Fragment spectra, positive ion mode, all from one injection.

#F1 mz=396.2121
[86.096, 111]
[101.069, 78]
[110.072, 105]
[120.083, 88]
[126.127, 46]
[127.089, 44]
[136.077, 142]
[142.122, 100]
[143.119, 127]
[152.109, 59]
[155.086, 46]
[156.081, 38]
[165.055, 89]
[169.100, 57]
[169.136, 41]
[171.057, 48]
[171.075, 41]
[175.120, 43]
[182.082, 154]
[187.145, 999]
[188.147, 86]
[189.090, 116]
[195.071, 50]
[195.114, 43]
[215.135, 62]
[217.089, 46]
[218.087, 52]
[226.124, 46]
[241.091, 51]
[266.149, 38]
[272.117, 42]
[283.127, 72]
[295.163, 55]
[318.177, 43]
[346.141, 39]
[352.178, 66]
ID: Ion formula probably C19H30N3O6+. It comes off at 1.8 min.
Peak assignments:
  m/z 86.096 C5H12N+
  m/z 110.072 C5H8N3+
  m/z 120.083 C8H10N+
  m/z 126.127 C8H16N+
  m/z 136.077 C8H10NO+
  m/z 142.122 C8H16NO+
  m/z 143.119 C7H15N2O+
  m/z 152.109 C9H14NO+
  m/z 155.086 C12H11+
  m/z 165.055 C9H9O3+
  m/z 171.057 C10H7N2O+
  m/z 171.075 C7H11N2O3+
  m/z 182.082 C9H12NO3+
  m/z 187.145 C9H19N2O2+
  m/z 195.114 C10H15N2O2+
  m/z 283.127 C13H19N2O5+ (C6H11NO lost)
  m/z 295.163 C15H23N2O4+ (C4H7NO2 lost)
  m/z 352.178 C18H26NO6+ (CH4N2 lost)
Ranked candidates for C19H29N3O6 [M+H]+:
  21% Thr-Ile-Tyr, CCC(C)C(NC(=O)C(N)C(C)O)C(=O)NC(Cc1ccc(O)cc1)C(=O)O
  15% Thr-Leu-Tyr, CC(C)CC(NC(=O)C(N)C(C)O)C(=O)NC(Cc1ccc(O)cc1)C(=O)O
  64% something else

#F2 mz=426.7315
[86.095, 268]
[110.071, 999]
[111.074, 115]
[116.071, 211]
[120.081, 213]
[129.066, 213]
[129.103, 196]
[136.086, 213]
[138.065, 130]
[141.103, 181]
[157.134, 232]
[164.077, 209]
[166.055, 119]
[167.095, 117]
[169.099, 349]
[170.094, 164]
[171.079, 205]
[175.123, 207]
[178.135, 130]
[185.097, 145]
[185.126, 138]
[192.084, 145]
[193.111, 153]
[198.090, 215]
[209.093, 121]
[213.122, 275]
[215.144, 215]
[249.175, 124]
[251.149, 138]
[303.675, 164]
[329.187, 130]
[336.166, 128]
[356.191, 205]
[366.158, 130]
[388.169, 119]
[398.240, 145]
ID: Small ions: 116.071 C5H10NO2+, 86.095 C5H12N+. Often a marker: 86.095 (leucine or isoleucine immonium); isomers are possible. It comes off at 1.8 min.

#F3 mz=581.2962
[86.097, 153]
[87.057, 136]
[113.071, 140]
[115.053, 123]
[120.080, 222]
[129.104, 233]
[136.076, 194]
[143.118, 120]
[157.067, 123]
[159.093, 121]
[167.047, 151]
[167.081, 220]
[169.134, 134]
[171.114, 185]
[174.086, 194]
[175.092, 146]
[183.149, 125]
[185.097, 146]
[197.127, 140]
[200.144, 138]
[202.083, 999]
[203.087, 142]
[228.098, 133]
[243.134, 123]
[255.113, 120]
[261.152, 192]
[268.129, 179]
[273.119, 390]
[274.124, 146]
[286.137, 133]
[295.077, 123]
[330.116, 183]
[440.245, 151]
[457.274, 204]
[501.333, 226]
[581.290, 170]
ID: Small ions: 87.057 C3H7N2O+, 86.097 C5H12N+. Often a marker: 86.097 (leucine or isoleucine immonium); isomers are possible. It comes off at 1.8 min.

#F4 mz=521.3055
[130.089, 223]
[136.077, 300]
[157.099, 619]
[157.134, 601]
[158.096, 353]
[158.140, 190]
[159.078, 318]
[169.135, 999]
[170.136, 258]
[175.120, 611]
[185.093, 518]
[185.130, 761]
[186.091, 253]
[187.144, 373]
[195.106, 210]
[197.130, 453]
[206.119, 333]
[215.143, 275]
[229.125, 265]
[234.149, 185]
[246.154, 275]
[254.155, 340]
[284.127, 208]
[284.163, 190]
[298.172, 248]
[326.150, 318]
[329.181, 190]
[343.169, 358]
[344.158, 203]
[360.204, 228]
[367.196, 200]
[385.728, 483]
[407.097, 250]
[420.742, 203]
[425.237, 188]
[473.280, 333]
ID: Unknown. It comes off at 1.9 min.

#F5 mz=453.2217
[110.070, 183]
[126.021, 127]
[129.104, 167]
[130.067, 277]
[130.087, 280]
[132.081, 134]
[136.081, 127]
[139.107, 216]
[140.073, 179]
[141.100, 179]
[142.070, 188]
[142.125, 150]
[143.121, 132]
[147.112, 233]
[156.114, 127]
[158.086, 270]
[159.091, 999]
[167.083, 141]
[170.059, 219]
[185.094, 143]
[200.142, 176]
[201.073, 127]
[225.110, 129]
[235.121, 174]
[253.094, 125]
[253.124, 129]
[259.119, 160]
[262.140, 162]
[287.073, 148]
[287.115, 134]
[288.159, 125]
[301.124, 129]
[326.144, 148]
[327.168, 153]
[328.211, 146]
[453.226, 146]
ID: Small ions: 147.112 C6H15N2O2+, 140.073 C7H10NO2+. It comes off at 1.9 min.

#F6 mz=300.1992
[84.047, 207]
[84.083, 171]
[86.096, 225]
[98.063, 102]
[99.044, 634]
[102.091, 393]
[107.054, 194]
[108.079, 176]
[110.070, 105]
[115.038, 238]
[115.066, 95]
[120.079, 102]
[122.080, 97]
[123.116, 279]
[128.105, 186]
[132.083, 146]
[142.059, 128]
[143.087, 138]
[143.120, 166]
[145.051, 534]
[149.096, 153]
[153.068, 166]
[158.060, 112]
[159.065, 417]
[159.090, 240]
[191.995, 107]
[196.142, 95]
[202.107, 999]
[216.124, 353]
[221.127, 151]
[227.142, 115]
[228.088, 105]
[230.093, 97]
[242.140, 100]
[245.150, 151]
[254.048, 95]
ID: Ion formula probably C13H26N5O3+. The call may need more than this one scan. It comes off at 1.9 min.
Peak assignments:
  m/z 86.096 C5H12N+
  m/z 99.044 C5H7O2+
  m/z 102.091 C5H12NO+ (C8H14N4O2 lost)
  m/z 108.079 C7H10N+ (C6H16N4O3 lost)
  m/z 110.070 C5H8N3+ (C8H18N2O3 lost)
  m/z 123.116 C9H15+ (C4H11N5O3 lost)
  m/z 132.083 C9H10N+ (C4H16N4O3 lost)
  m/z 143.120 C7H15N2O+ (C6H11N3O2 lost)
  m/z 145.051 C7H5N4+ (C6H21NO3 lost)
  m/z 149.096 C10H13O+ (C3H13N5O2 lost)
  m/z 153.068 C7H9N2O2+ (C6H17N3O lost)
  m/z 158.060 C10H8NO+ (C3H18N4O2 lost)
  m/z 159.065 C8H7N4+ (C5H19NO3 lost)
  m/z 159.090 C10H11N2+ (C3H15N3O3 lost)
  m/z 196.142 C5H18N5O3+ (C8H8 lost)
  m/z 216.124 C11H14N5+ (C2H12O3 lost)

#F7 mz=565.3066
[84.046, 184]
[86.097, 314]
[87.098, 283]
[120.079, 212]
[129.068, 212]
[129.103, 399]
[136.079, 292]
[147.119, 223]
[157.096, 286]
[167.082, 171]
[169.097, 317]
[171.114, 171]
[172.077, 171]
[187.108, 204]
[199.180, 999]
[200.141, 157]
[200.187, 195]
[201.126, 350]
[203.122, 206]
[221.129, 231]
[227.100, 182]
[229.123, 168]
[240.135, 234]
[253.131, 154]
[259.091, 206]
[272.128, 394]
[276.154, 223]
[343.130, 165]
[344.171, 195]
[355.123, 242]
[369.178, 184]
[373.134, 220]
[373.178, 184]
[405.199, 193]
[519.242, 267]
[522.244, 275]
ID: Small ions: 86.097 C5H12N+, 84.046 C4H6NO+. Often a marker: 86.097 (leucine or isoleucine immonium), 84.046 (glutamate or glutamine fragment); isomers are possible. It comes off at 1.9 min.

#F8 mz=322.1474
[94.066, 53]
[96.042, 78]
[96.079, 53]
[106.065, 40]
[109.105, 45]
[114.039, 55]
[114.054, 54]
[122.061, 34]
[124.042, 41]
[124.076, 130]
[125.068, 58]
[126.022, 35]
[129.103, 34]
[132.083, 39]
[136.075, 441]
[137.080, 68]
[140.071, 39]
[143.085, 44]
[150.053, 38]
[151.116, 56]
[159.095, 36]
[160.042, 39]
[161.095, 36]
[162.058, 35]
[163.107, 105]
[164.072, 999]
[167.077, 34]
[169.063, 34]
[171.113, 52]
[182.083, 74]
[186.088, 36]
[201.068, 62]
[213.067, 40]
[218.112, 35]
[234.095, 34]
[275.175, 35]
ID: Ion formula probably C13H24NO8+. The call may need more than this one scan. It comes off at 1.9 min.
Peak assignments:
  m/z 94.066 C6H8N+
  m/z 96.079 C6H10N+
  m/z 106.065 C7H8N+
  m/z 114.054 C5H8NO2+
  m/z 124.076 C7H10NO+ (C6H14O7 lost)
  m/z 136.075 C8H10NO+ (C5H14O7 lost)
  m/z 143.085 C11H11+ (C2H13NO8 lost)
  m/z 164.072 C9H10NO2+ (C4H14O6 lost)

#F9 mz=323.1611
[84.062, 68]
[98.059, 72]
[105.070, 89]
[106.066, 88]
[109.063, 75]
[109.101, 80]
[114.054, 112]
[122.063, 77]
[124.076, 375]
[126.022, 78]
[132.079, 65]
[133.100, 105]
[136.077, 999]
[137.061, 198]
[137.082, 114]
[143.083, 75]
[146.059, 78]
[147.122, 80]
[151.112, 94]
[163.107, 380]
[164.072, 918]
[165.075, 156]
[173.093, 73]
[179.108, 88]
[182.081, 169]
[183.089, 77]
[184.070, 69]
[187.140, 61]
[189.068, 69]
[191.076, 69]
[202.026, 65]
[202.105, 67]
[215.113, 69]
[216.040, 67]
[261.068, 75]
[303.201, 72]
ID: Ion C16H23N2O5+, likely [M+H]+ of C16H22N2O5; structure open. This scan alone may not settle the call. It comes off at 2.0 min.
Peak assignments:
  m/z 98.059 C5H8NO+
  m/z 105.070 C8H9+
  m/z 106.066 C7H8N+
  m/z 109.101 C8H13+
  m/z 114.054 C5H8NO2+
  m/z 124.076 C7H10NO+ (C9H13NO4 lost)
  m/z 132.079 C9H10N+ (C7H13NO5 lost)
  m/z 133.100 C10H13+ (C6H10N2O5 lost)
  m/z 136.077 C8H10NO+ (C8H13NO4 lost)
  m/z 137.061 C8H9O2+ (C8H14N2O3 lost)
  m/z 143.083 C6H11N2O2+ (C10H12O3 lost)
  m/z 151.112 C10H15O+ (C6H8N2O4 lost)
  m/z 163.107 C6H15N2O3+ (C10H8O2 lost)
  m/z 164.072 C9H10NO2+ (C7H13NO3 lost)
  m/z 173.093 C7H13N2O3+ (C9H10O2 lost)
  m/z 179.108 C11H15O2+ (C5H8N2O3 lost)
  m/z 182.081 C9H12NO3+ (C7H11NO2 lost)
  m/z 189.068 C10H9N2O2+ (C6H14O3 lost)

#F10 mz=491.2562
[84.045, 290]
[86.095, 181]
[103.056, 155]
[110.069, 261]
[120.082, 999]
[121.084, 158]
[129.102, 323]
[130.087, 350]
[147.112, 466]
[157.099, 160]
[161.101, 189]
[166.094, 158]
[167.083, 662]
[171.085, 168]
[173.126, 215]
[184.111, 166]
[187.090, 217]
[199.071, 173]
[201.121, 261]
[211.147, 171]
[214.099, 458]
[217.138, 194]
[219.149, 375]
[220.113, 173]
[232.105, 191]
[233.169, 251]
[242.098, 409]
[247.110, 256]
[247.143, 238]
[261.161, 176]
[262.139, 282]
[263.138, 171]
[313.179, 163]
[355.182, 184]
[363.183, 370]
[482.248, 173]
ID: Small ions: 120.082 C8H10N+, 86.095 C5H12N+. Often a marker: 120.082 (phenylalanine immonium), 86.095 (leucine or isoleucine immonium); isomers are possible. It comes off at 2.0 min.

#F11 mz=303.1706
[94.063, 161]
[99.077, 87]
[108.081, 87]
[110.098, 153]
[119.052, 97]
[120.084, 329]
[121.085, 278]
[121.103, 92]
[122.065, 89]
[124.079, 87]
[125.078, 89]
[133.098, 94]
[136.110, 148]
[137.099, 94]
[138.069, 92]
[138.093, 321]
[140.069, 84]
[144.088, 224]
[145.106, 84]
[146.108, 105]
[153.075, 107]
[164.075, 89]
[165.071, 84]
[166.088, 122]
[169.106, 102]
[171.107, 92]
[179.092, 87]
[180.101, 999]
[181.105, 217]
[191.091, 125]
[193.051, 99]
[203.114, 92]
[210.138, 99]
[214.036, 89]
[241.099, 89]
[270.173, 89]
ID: Ion C17H23N2O3+, likely [M+H]+ of C17H22N2O3; structure open. This scan alone may not settle the call. It comes off at 2.0 min.
Peak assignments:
  m/z 108.081 C7H10N+ (C10H13NO3 lost)
  m/z 110.098 C7H12N+ (C10H11NO3 lost)
  m/z 121.085 C5H13O3+ (C12H10N2 lost)
  m/z 121.103 C9H13+ (C8H10N2O3 lost)
  m/z 133.098 C5H13N2O2+ (C12H10O lost)
  m/z 138.093 C8H12NO+ (C9H11NO2 lost)
  m/z 140.069 C7H10NO2+ (C10H13NO lost)
  m/z 165.071 C13H9+ (C4H14N2O3 lost)
  m/z 166.088 C9H12NO2+ (C8H11NO lost)
  m/z 180.101 C10H14NO2+ (C7H9NO lost)
  m/z 241.099 C14H13N2O2+ (C3H10O lost)

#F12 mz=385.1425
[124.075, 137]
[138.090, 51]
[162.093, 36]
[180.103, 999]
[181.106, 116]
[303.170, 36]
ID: Ranked ion formulas (unconfirmed): C17H25N2O6S+ 0.11. It comes off at 2.0 min.

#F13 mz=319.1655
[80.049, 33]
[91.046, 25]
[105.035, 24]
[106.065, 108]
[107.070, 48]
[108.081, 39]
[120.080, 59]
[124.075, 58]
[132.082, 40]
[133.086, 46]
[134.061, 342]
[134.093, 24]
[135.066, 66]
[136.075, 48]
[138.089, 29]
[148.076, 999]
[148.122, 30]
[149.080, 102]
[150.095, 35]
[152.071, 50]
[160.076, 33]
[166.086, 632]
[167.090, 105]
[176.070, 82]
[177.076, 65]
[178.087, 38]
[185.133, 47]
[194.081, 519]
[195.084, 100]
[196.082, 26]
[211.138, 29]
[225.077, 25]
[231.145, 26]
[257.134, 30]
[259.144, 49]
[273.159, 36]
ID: Ion C17H23N2O4+, likely [M+H]+ of C17H22N2O4; structure open. It comes off at 2.2 min.
Peak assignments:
  m/z 106.065 C7H8N+
  m/z 120.080 C8H10N+ (C9H13NO4 lost)
  m/z 124.075 C7H10NO+ (C10H13NO3 lost)
  m/z 132.082 C9H10N+ (C8H13NO4 lost)
  m/z 134.061 C8H8NO+ (C9H15NO3 lost)
  m/z 136.075 C8H10NO+ (C9H13NO3 lost)
  m/z 148.076 C9H10NO+ (C8H13NO3 lost)
  m/z 152.071 C8H10NO2+ (C9H13NO2 lost)
  m/z 166.086 C9H12NO2+ (C8H11NO2 lost)
  m/z 176.070 C10H10NO2+ (C7H13NO2 lost)
  m/z 185.133 C14H17+ (C3H6N2O4 lost)
  m/z 194.081 C10H12NO3+ (C7H11NO lost)
  m/z 259.144 C15H19N2O2+ (C2H4O2 lost)

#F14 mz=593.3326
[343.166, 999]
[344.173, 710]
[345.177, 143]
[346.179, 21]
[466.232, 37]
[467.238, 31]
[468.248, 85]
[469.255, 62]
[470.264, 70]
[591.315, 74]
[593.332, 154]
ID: Ion C33H45N4O6+, likely [M+H]+ of C33H44N4O6; structure open. Class: Tetrapyrroles and derivatives. It comes off at 2.2 min.
Peak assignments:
  m/z 343.166 C19H23N2O4+
  m/z 468.248 C26H34N3O5+ (C7H11NO lost)
  m/z 470.264 C26H36N3O5+ (C7H9NO lost)
  m/z 593.332 C33H45N4O6+ precursor
Ranked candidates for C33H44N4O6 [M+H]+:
  12% CCC1=C(C)C(=O)NC1CC1=NC(=Cc2[nH]c(CC3NC(=O)C(CC)C3C)c(C)c2CCC(=O)O)C(CCC(=O)O)=C1C (in silico)
  4% CCC=C(C)C(Cc1[nH]c(C=C2N=C(CC3NC(=O)C(C)=C3CC)C(C)=C2CCC(=O)O)c(CCC(=O)O)c1C)NC=O
  84% something else

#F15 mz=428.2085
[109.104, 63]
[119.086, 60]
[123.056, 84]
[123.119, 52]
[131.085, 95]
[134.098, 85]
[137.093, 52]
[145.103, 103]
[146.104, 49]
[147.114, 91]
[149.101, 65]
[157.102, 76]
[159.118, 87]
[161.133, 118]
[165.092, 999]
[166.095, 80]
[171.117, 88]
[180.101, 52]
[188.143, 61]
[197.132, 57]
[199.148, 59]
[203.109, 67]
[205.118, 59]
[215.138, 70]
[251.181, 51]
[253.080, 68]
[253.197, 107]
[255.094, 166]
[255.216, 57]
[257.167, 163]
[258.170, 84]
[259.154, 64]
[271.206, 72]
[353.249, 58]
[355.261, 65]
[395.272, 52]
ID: Ion formula probably C21H34NO6S+. It comes off at 2.3 min.
Peak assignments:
  m/z 119.086 C9H11+
  m/z 123.119 C9H15+
  m/z 131.085 C10H11+
  m/z 134.098 C9H12N+
  m/z 145.103 C8H17S+
  m/z 149.101 C7H17OS+
  m/z 157.102 C12H13+
  m/z 159.118 C12H15+
  m/z 161.133 C12H17+
  m/z 165.092 C10H13O2+
  m/z 171.117 C13H15+
  m/z 180.101 C10H14NO2+
  m/z 188.143 C13H18N+
  m/z 197.132 C15H17+
  m/z 199.148 C15H19+
  m/z 255.216 C16H31S+ (C5H3NO6 lost)
  m/z 258.170 C13H24NO4+ (C8H10O2S lost)
  m/z 271.206 C19H27O+ (C2H7NO5S lost)
Ranked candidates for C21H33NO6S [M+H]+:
  12% Cc1c(C)c2c(c(C)c1O)CCC(C)(CCCC(C)C(=O)NCCS(=O)(=O)O)O2 (in silico)
  88% something else

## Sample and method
Organism: Mus musculus
Mass spectrometer: impact
Material: feces
Genotype: ApoE knockout
Data set: ApoE-Knockout Mice Hypoxia Antibiotics
Keywords: Fecal, Mouse, Hypoxia
MassIVE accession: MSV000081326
